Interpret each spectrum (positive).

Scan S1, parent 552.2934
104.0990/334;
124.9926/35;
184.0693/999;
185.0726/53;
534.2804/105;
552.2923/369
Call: Tentative composition C27H47NNaO7S+. This scan alone may not settle the call. RT 289 s.

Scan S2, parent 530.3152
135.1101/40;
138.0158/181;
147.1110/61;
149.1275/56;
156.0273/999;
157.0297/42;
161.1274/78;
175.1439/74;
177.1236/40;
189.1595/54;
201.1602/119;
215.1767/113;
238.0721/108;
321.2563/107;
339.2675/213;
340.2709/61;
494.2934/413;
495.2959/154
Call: Likely formula C27H47NO7S ([M+H]+, ion C27H48NO7S+). Class: Steroids and steroid derivatives. This scan alone may not settle the call. RT 297 s.
Chance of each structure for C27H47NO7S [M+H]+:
CC(CCC(=O)NC(CO)CS(=O)(=O)O)C1CCC2C3CCC4CC(O)CCC4(C)C3CC(O)C12C: 0.11
CC(CCC(=O)NC(CO)CS(=O)(=O)O)C1CCC2C3C(O)CC4CC(O)CCC4(C)C3CCC12C (in silico): 0.06
CC(CCC(=O)NCC(O)CS(=O)(=O)O)C1CCC2C3C(O)CC4CC(O)CCC4(C)C3CCC12C (in silico): 0.03
none of these: 0.80
Fragment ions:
238.0721: C11H12NO5+
321.2563: C24H33+
339.2675: C24H35O+
494.2934: C27H44NO5S+ (2 H2O lost)

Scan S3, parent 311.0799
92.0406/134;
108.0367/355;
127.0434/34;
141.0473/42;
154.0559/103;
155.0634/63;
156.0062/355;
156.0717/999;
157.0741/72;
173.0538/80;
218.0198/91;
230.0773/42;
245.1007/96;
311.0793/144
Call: [M+H]+ of C12H14N4O4S; probably Sulfadimethoxine, COc1cc(NS(=O)(=O)c2ccc(N)cc2)nc(OC)n1 or a near isomer. RT 289 s.
Chance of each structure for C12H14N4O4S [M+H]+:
Sulfadimethoxine, COc1cc(NS(=O)(=O)c2ccc(N)cc2)nc(OC)n1: 0.24
Sulfadoxine, COc1ncnc(NS(=O)(=O)c2ccc(N)cc2)c1OC: 0.11
sulphamoprine, COc1cc(OC)nc(NS(=O)(=O)c2ccc(N)cc2)n1: 0.03
none of these: 0.62
Fragment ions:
141.0473: C6H9N2S+
154.0559: C7H10N2S+•
155.0634: C7H11N2S+
311.0793: C12H15N4O4S+ (precursor)

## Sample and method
Source: Kyphosus vaigiensis
Acquired on: maXis
Preparation in this study: Gut section extracts analysed by untargeted LC-MS/MS on a maXis qTOF instrument; extraction blanks included.
Setting: farmed
Material: gut (foregut or midgut)
Treatment: Sargassum diet
Data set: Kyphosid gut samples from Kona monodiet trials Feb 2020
